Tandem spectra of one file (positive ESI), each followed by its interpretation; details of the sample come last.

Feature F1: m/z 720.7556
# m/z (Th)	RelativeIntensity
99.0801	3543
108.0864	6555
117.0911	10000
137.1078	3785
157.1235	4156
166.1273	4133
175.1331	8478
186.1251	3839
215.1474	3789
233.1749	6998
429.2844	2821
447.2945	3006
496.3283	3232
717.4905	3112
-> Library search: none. No formula scored well. Fragments with one fitting formula: 137.1078 C8H13N2+. Retention 454 s.

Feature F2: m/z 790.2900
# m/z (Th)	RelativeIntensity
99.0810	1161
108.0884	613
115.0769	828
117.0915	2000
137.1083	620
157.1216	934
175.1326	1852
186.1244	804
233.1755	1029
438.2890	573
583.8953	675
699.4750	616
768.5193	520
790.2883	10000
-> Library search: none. No formula scored well. Fragments with one fitting formula: 137.1083 C8H13N2+, 117.0915 C6H13O2+, 99.0810 C6H11O+. Retention 454 s.

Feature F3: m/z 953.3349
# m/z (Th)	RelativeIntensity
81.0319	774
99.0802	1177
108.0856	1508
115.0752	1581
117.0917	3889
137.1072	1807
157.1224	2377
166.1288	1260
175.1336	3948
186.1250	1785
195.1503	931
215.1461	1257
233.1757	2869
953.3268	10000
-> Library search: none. No formula scored well. Fragments with one fitting formula: 137.1072 C8H13N2+, 117.0917 C6H13O2+. Retention 454 s.

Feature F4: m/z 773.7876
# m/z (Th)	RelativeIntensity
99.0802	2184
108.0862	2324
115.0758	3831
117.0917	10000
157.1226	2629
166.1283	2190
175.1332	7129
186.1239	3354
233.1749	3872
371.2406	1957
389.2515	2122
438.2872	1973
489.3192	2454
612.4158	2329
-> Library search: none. No formula scored well. Fragments with one fitting formula: 117.0917 C6H13O2+, 115.0758 C6H11O2+. Retention 454 s.

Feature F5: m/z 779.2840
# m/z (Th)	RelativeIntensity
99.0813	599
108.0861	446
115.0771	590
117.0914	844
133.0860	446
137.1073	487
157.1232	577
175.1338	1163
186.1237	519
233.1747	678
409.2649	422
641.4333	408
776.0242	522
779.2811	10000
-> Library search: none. No formula scored well. Fragments with one fitting formula: 137.1073 C8H13N2+, 117.0914 C6H13O2+, 99.0813 C6H11O+. Retention 455 s.

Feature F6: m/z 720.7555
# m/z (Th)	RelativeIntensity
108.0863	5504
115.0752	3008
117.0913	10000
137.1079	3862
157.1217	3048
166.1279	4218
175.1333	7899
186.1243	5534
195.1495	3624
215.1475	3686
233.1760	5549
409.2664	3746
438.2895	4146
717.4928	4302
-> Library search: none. No formula scored well. Fragments with one fitting formula: 137.1079 C8H13N2+. Retention 455 s.

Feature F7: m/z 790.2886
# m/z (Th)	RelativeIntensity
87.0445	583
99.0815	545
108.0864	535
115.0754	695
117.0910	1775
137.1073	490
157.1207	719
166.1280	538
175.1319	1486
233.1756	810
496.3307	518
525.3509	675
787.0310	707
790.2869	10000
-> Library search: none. No formula scored well. Fragments with one fitting formula: 137.1073 C8H13N2+, 99.0815 C6H11O+, 87.0445 C4H7O2+. Retention 456 s.

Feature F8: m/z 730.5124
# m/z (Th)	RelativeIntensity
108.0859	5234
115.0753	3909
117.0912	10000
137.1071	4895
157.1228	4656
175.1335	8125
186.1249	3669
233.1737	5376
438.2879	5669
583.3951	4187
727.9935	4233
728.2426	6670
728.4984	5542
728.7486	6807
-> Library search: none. No formula scored well. Fragments with one fitting formula: 137.1071 C8H13N2+. Retention 456 s.

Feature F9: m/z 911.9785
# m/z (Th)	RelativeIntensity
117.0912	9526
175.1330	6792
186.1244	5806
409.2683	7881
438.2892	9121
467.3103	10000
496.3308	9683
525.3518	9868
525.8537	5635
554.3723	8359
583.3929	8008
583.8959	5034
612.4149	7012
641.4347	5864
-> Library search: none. No formula scored well. Retention 457 s.

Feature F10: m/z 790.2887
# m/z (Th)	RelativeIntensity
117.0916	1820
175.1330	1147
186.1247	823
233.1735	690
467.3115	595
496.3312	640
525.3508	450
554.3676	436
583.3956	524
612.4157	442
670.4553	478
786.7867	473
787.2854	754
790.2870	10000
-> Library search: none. No formula scored well. Fragments with one fitting formula: 117.0916 C6H13O2+. Retention 457 s.

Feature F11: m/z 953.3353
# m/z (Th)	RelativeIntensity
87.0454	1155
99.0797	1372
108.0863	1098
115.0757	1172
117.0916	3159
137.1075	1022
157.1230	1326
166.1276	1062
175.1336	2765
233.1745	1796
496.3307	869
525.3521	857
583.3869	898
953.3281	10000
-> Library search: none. No formula scored well. Fragments with one fitting formula: 137.1075 C8H13N2+, 117.0916 C6H13O2+, 115.0757 C6H11O2+. Retention 458 s.

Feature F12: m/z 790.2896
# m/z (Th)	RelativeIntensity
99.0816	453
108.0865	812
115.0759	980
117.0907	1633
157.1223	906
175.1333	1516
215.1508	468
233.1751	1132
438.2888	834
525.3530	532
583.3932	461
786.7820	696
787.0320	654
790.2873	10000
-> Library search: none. No formula scored well. Fragments with one fitting formula: 115.0759 C6H11O2+. Retention 459 s.

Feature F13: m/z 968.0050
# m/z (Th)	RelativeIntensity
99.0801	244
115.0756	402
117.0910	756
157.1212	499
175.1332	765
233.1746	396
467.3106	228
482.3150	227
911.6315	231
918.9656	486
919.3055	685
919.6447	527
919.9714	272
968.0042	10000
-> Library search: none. No formula scored well. Retention 460 s.

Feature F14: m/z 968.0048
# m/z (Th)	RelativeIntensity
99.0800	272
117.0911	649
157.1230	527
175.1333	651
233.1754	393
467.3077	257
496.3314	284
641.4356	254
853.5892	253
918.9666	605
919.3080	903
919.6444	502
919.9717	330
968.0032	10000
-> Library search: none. No formula scored well. Retention 462 s.

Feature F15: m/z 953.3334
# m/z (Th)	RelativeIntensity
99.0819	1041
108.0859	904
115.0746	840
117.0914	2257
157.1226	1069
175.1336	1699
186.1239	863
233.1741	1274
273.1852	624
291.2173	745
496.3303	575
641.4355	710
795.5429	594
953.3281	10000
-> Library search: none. No formula scored well. Fragments with one fitting formula: 117.0914 C6H13O2+. Retention 463 s.

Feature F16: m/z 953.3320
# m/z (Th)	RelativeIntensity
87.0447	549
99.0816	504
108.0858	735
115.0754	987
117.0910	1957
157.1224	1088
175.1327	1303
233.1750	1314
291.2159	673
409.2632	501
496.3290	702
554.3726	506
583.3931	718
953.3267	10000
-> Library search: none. No formula scored well. Fragments with one fitting formula: 99.0816 C6H11O+, 87.0447 C4H7O2+. Retention 464 s.

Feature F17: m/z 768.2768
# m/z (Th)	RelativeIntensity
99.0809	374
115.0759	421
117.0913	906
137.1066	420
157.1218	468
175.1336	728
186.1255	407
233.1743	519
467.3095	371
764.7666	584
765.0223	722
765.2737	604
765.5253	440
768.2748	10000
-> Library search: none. No formula scored well. Fragments with one fitting formula: 115.0759 C6H11O2+, 99.0809 C6H11O+. Retention 467 s.

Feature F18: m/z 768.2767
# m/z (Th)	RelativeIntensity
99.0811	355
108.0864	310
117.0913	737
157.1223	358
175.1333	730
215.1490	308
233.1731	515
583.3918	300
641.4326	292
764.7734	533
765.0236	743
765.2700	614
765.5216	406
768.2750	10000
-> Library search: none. No formula scored well. Fragments with one fitting formula: 99.0811 C6H11O+. Retention 468 s.

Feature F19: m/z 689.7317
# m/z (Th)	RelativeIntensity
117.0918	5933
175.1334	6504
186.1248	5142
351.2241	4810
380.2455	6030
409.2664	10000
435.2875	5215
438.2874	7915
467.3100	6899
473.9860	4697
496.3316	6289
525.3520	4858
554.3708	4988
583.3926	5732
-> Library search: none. No formula scored well. Fragments with one fitting formula: 117.0918 C6H13O2+. Retention 469 s.

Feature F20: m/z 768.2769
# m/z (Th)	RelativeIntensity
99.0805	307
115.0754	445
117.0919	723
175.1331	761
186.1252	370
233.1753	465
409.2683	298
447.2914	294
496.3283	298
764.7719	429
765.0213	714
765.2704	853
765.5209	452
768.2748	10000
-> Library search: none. No formula scored well. Fragments with one fitting formula: 117.0919 C6H13O2+. Retention 470 s.

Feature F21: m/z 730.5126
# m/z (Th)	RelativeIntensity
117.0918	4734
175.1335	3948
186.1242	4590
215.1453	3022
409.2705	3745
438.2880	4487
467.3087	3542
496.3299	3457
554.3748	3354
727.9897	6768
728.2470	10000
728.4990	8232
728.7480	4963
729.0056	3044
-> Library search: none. No formula scored well. Fragments with one fitting formula: 117.0918 C6H13O2+. Retention 470 s.

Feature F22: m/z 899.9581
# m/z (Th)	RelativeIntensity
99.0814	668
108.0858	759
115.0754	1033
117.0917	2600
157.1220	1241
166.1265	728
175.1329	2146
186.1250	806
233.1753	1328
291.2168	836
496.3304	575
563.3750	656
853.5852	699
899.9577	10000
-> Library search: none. No formula scored well. Fragments with one fitting formula: 117.0917 C6H13O2+, 99.0814 C6H11O+. Retention 471 s.

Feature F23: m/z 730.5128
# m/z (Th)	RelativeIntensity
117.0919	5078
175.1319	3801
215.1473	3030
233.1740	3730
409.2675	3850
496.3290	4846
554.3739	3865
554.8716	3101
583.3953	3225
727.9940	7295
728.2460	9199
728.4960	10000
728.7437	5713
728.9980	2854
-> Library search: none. No formula scored well. Fragments with one fitting formula: 117.0919 C6H13O2+. Retention 476 s.

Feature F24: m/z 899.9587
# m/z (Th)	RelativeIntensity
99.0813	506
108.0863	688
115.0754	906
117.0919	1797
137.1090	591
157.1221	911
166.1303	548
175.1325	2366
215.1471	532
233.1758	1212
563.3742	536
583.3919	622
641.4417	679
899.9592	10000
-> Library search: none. No formula scored well. Fragments with one fitting formula: 117.0919 C6H13O2+, 99.0813 C6H11O+. Retention 477 s.

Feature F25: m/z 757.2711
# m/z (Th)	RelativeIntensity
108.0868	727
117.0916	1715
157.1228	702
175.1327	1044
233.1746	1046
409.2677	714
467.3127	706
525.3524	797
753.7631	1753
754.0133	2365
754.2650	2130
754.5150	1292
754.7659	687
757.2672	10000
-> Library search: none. No formula scored well. Fragments with one fitting formula: 117.0916 C6H13O2+. Retention 479 s.

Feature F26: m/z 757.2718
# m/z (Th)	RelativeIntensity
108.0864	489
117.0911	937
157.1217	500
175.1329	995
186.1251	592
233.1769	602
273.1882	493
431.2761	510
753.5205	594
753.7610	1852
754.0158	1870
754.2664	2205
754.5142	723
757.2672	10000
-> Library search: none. No formula scored well. Retention 480 s.

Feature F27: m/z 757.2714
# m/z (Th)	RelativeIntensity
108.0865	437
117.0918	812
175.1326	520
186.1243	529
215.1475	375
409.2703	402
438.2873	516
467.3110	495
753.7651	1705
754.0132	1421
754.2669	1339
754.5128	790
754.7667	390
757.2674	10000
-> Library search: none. No formula scored well. Fragments with one fitting formula: 117.0918 C6H13O2+. Retention 485 s.

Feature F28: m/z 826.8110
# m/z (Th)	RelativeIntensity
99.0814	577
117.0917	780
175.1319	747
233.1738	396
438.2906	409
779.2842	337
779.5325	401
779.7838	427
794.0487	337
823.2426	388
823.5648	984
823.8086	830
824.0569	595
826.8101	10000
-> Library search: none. No formula scored well. Fragments with one fitting formula: 117.0917 C6H13O2+, 99.0814 C6H11O+. Retention 487 s.

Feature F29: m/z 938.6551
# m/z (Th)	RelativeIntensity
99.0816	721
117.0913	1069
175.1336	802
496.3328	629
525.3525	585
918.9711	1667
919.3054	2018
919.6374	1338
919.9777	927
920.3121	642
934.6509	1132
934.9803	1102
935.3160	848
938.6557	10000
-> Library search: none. No formula scored well. Fragments with one fitting formula: 99.0816 C6H11O+. Retention 487 s.

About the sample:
Instrument: impact HD
Run type: pooled QC
Study: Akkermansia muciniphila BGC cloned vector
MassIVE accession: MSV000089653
